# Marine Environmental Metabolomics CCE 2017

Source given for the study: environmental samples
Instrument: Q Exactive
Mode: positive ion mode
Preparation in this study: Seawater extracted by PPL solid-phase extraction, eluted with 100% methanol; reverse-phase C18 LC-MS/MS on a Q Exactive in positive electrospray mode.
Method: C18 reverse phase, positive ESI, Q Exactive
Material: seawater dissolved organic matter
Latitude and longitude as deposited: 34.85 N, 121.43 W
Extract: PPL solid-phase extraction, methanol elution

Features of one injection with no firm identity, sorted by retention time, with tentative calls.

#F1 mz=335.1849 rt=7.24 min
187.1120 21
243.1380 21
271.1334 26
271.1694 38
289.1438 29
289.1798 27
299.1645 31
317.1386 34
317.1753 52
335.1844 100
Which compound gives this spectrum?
No formula scored well. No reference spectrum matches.

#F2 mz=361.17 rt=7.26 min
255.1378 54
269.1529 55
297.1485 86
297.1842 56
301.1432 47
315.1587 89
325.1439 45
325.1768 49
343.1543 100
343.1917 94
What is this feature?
Likely calcium adduct ion: CaC16H32NO3Cl+. Estimated probability 0.55.

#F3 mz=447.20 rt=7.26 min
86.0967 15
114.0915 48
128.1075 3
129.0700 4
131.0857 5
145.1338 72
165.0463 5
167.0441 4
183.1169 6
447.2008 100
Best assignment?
Low-mass fragments fit 145.1338 C7H17N2O+, 131.0857 C10H11+, 114.0915 C6H12NO+, 86.0967 C5H12N+. Often a marker: 86.0967 (leucine or isoleucine immonium); isomers are possible. No formula scored well. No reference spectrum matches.

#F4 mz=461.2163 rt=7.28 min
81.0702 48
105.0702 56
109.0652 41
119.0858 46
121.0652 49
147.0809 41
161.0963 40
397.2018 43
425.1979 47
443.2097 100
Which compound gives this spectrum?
Low-mass fragments fit 121.0652 C8H9O+, 119.0858 C9H11+, 109.0652 C7H9O+, 105.0702 C8H9+, 81.0702 C6H9+. No formula scored well. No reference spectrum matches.

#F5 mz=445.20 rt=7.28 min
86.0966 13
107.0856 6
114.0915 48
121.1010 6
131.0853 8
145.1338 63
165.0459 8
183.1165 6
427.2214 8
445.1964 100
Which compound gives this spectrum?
Low-mass fragments fit 145.1338 C7H17N2O+, 131.0853 C10H11+, 121.1010 C9H13+, 114.0915 C6H12NO+, 107.0856 C8H11+, 86.0966 C5H12N+. Often a marker: 86.0966 (leucine or isoleucine immonium); isomers are possible. No formula scored well. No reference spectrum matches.

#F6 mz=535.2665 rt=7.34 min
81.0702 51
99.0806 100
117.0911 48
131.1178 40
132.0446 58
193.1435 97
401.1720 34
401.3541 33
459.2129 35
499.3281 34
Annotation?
Low-mass fragments fit 117.0911 C6H13O2+, 99.0806 C6H11O+, 81.0702 C6H9+. No formula scored well. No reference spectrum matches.

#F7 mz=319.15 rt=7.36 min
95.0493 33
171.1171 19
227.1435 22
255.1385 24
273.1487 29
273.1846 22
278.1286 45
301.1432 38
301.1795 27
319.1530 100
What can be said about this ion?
Low-mass fragments fit 95.0493 C6H7O+. No formula scored well. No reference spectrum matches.

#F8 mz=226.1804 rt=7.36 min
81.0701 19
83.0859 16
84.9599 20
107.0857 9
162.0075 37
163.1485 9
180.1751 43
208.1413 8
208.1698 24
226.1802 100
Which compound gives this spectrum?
Low-mass fragments fit 163.1485 C12H19+, 107.0857 C8H11+, 83.0859 C6H11+, 81.0701 C6H9+. No formula scored well. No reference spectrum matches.

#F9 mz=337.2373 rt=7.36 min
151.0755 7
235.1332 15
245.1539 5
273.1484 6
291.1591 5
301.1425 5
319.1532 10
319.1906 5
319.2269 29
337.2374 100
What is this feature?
No formula scored well. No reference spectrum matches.

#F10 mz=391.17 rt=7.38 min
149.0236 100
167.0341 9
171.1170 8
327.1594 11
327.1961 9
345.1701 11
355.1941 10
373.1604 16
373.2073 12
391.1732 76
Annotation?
Likely calcium adduct ion: CaC16H33NO5S+. Estimated probability 0.53.

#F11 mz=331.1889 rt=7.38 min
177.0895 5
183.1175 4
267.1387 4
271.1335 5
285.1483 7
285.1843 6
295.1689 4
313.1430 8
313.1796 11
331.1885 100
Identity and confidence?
No formula scored well. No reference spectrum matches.

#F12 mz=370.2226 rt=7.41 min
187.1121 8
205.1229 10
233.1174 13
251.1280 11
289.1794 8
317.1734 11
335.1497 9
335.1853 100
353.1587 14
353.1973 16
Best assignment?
No formula scored well. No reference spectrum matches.

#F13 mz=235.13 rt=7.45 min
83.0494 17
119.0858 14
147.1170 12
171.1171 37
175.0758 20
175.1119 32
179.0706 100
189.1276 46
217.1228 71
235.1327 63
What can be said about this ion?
Low-mass fragments fit 83.0494 C5H7O+. No formula scored well. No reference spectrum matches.

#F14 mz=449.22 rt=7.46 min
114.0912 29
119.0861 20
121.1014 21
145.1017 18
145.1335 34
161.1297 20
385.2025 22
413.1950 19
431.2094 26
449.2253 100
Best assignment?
Low-mass fragments fit 145.1335 C7H17N2O+, 121.1014 C9H13+, 119.0861 C9H11+. No formula scored well. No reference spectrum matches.

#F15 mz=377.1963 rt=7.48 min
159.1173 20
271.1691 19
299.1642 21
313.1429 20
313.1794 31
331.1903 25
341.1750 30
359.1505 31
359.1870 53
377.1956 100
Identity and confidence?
Low-mass fragments fit 159.1173 C12H15+. No formula scored well. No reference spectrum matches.

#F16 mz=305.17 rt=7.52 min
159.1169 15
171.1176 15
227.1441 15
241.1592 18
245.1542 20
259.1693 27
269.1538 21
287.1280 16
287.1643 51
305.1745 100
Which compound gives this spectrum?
Likely calcium adduct ion: CaC13H31NO2S+. Estimated probability 0.53.

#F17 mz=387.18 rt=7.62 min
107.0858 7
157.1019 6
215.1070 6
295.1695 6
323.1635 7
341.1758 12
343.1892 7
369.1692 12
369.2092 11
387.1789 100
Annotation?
Low-mass fragments fit 107.0858 C8H11+. No formula scored well. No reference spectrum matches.

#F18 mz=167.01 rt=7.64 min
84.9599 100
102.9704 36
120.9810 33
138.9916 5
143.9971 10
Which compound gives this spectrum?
Likely calcium adduct ion: CaC3H8N2O2Na+. Estimated probability 0.86.

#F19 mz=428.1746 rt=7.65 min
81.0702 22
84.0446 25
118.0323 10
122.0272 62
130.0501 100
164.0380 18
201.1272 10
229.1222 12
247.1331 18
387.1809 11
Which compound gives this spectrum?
Low-mass fragments fit 130.0501 C5H8NO3+, 84.0446 C4H6NO+, 81.0702 C6H9+. Often a marker: 84.0446 (glutamate or glutamine fragment); isomers are possible. No formula scored well. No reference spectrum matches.

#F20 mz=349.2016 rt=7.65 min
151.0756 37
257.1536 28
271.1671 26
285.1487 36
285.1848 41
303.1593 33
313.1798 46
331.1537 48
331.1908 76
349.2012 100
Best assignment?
No formula scored well. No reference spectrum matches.

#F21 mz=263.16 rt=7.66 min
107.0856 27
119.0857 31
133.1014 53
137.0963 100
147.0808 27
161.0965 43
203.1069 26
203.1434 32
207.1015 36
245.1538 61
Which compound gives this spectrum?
Low-mass fragments fit 137.0963 C9H13O+, 107.0856 C8H11+. No formula scored well. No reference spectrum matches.

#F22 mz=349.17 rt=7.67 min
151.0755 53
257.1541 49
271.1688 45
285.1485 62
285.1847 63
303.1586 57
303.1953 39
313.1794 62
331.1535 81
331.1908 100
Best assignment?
Likely calcium adduct ion: CaC15H32NO3Cl+. Estimated probability 0.51.

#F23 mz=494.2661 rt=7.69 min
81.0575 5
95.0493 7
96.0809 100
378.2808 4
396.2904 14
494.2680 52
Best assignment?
Low-mass fragments fit 96.0809 C6H10N+, 95.0493 C6H7O+. No formula scored well. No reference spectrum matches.

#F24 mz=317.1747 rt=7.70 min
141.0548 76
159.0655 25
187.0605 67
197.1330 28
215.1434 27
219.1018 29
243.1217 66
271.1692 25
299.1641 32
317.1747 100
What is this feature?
Low-mass fragments fit 159.0655 C7H11O4+, 141.0548 C7H9O3+. No formula scored well. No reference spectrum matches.

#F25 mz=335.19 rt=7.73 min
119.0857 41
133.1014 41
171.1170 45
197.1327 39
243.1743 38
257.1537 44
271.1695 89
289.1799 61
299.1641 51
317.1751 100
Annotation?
Likely calcium adduct ion: CaC18H31O3+. Estimated probability 0.65.

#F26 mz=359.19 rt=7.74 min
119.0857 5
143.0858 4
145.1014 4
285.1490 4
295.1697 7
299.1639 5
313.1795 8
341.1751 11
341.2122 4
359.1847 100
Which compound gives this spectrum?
Low-mass fragments fit 143.0858 C11H11+, 119.0857 C9H11+. No formula scored well. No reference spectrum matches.

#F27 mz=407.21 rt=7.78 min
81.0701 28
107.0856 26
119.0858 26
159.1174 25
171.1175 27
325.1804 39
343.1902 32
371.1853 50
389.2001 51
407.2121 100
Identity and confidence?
Low-mass fragments fit 171.1175 C13H15+, 159.1174 C12H15+, 119.0858 C9H11+, 107.0856 C8H11+, 81.0701 C6H9+. No formula scored well. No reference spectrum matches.

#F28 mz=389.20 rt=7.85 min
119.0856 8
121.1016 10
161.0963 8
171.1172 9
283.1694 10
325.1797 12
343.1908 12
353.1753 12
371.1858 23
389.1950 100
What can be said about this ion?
Low-mass fragments fit 171.1172 C13H15+, 121.1016 C9H13+, 119.0856 C9H11+. No formula scored well. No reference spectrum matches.

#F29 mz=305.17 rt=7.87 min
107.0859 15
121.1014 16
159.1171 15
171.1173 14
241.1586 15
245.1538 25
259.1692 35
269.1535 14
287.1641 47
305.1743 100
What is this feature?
Low-mass fragments fit 171.1173 C13H15+, 159.1171 C12H15+, 121.1014 C9H13+, 107.0859 C8H11+. No formula scored well. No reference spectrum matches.

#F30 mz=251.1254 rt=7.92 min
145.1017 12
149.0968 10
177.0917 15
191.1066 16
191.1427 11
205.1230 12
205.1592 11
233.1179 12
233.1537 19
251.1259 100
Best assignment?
No formula scored well. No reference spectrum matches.

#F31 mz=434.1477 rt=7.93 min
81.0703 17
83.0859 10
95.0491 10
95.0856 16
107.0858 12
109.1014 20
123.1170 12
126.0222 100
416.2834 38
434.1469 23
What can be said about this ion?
Low-mass fragments fit 123.1170 C9H15+, 109.1014 C8H13+, 107.0858 C8H11+, 95.0856 C7H11+, 95.0491 C6H7O+, 83.0859 C6H11+, 81.0703 C6H9+. No formula scored well. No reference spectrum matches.

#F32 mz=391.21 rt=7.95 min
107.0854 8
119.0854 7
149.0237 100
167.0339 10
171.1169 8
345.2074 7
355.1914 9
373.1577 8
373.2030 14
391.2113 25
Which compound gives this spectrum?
Low-mass fragments fit 171.1169 C13H15+, 119.0854 C9H11+, 107.0854 C8H11+. No formula scored well. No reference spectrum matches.

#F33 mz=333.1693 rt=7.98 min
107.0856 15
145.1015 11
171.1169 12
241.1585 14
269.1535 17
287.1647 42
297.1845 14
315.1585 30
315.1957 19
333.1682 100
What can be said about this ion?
Low-mass fragments fit 171.1169 C13H15+, 107.0856 C8H11+. No formula scored well. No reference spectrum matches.

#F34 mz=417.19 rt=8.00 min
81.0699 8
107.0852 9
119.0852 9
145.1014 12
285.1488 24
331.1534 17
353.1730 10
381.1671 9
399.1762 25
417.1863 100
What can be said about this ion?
Low-mass fragments fit 119.0852 C9H11+, 107.0852 C8H11+, 81.0699 C6H9+. No formula scored well. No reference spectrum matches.
